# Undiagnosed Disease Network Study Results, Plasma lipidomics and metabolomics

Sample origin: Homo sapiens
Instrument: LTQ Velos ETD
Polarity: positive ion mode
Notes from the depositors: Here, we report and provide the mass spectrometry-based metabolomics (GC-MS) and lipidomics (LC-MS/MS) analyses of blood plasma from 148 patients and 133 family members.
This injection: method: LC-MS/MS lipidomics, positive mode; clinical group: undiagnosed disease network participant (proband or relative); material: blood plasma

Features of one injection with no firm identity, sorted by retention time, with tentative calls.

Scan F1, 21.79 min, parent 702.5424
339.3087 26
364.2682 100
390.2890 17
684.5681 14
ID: Composition C39H77NO7P+; not identified further. A better scan would help confirm this.

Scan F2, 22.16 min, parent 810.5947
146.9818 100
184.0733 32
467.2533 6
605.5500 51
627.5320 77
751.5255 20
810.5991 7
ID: Best ion formula, uncertain: C44H86NNaO8P+. A better scan would help confirm this.

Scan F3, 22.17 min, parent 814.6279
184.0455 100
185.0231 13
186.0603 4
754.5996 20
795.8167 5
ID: Best ion formula, uncertain: C46H89NO8P+. A better scan would help confirm this.

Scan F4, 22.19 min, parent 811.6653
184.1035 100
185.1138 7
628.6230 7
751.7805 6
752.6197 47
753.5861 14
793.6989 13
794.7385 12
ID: Composition C47H92N2O6P+; not identified further. A better scan would help confirm this. Some main peaks are unassigned, so the spectrum may be mixed.

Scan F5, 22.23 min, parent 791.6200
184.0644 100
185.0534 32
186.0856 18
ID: Best ion formula, uncertain: C47H84NO8+. The selected precursor is its M+1 isotope peak.

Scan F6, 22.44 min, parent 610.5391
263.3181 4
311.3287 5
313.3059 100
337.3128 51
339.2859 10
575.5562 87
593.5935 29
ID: Composition C37H72NO5+; not identified further. A better scan would help confirm this. Some main peaks are unassigned, so the spectrum may be mixed.

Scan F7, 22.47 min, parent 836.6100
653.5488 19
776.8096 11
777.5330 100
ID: Best ion formula, uncertain: C46H88NNaO8P+. Another ion of the same compound would help confirm this.

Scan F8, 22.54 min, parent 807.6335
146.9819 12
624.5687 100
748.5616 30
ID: Neutral losses: C3H9N to 748.5616. Assigned ions: 748.5616 C42H80NNaO6P+, 146.9819 C2H5NaO4P+. A weak lead: SM 40:2;O2, C45H89N2O6P, [M+Na]+.

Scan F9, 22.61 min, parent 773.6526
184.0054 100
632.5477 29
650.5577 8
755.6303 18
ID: Composition C44H90N2O6P+; not identified further. A better scan would help confirm this. Some main peaks are unassigned, so the spectrum may be mixed.

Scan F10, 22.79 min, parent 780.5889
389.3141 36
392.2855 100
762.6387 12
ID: Best ion formula, uncertain: C45H83NO7P+. Class: Glycerophospholipids. A better scan would help confirm this.

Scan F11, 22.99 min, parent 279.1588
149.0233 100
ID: C16H23O4+; most likely C16H22O4 as [M+H]+. No structure assigned. Class: Benzene and substituted derivatives.
Candidates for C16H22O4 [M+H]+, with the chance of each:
- Dibutyl phthalate, CCCCOC(=O)c1ccccc1C(=O)OCCCC 27%
- Diisobutyl phthalate, CC(C)COC(=O)c1ccccc1C(=O)OCC(C)C 7%
- Octyl hydrogen phthalate, CCCCCCCCOC(=O)c1ccccc1C(=O)O 6%
- none of these 60%

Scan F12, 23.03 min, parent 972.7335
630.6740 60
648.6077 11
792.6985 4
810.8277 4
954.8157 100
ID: Best ion formula, uncertain: C54H102NO13+. Another ion of the same compound would help confirm this. Some main peaks are unassigned, so the spectrum may be mixed.

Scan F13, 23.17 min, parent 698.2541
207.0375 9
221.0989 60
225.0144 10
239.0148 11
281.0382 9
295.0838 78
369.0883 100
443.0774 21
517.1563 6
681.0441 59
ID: Likely siloxane background ion. A better scan would help confirm this.

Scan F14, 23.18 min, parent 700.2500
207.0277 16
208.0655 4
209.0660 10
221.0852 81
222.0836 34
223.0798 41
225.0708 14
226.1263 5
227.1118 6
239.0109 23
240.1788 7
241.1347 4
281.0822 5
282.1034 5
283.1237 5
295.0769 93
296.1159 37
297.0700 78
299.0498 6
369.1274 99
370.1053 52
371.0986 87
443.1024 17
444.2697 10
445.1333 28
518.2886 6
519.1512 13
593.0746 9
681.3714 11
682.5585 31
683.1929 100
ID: Likely siloxane background ion. A better scan would help confirm this.

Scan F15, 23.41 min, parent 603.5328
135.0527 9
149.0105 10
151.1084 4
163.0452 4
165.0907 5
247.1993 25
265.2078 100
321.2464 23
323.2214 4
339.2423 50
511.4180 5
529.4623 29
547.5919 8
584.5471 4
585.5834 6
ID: Best ion formula, uncertain: C39H71O4+. Some main peaks are unassigned, so the spectrum may be mixed.

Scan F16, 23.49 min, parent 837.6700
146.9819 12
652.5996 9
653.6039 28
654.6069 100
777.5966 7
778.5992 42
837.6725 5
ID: Neutral losses: C3H9N to 778.5992. A weak lead: SM 42:2;O2, C47H93N2O6P, [M+Na]+. The selected precursor is its M+2 isotope peak.
